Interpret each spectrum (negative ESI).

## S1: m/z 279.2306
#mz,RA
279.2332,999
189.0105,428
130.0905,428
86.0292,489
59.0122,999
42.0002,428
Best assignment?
The ion is C18H31O2-. May be an in-source fragment.

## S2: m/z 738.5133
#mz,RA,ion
738.5168,999,C41H73NO8P- (precursor)
736.1661,14,
736.1586,7,
664.5659,6,
502.2920,14,C25H45NO7P-
502.2825,7,
476.2965,7,
283.2671,14,C18H35O2-
281.2494,174,C18H33O2-
280.2291,14,
279.2248,28,
277.2192,117,C18H29O2-
What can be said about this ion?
Ion C41H73NO8P-, likely [M-H]- of C41H74NO8P; structure open. Class: Glycerophospholipids.

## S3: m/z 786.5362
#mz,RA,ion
786.5251,999,C42H77NO10P- (precursor)
699.4975,486,C39H72O8P- (loss of C3H5NO2)
698.4700,10,
435.2445,29,C24H35O7-
419.2488,20,
417.2346,67,
415.2195,10,
283.2607,12,
281.2430,43,
152.9923,28,
What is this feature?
Ion C42H77NO10P-, likely [M-H]- of C42H78NO10P; structure open. Class: Glycerophospholipids.

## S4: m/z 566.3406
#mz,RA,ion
549.2699,10,
506.3258,190,C25H49NO7P- (loss of C2H4O2)
505.3066,36,
497.2432,10,
492.3093,959,C24H47NO7P- (loss of C3H6O2)
282.2569,10,
281.2466,70,C18H33O2-
280.2357,60,
279.2361,36,
267.2307,999,
242.0820,24,
152.9966,24,
143.0347,10,
59.0124,12,
Identity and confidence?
The ion is C27H53NO9P-. Class: Glycerophospholipids.

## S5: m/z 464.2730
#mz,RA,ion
403.2639,45,C21H40O5P- (loss of CH3NO2)
267.2353,999,C17H31O2-
255.2357,45,C16H31O2-
253.2290,11,
240.1257,22,
214.0549,45,
196.0422,231,
166.0303,11,
140.0138,267,
116.0420,11,
78.9562,22,
Annotation?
Likely the lipid LPE 17:1 (C22H44NO7P, [M-H]-).

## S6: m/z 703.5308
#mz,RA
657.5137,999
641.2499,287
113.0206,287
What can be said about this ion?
Tentative composition C38H76N2O7P-. Another ion of the same compound would help confirm this.

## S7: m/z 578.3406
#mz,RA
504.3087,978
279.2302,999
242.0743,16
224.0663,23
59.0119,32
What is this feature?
The ion is C28H53NO9P-. Much of the strong signal is not assigned to this ion.

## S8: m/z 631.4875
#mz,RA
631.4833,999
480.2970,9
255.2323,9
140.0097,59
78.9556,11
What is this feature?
Tentative composition C34H68N2O6P-.
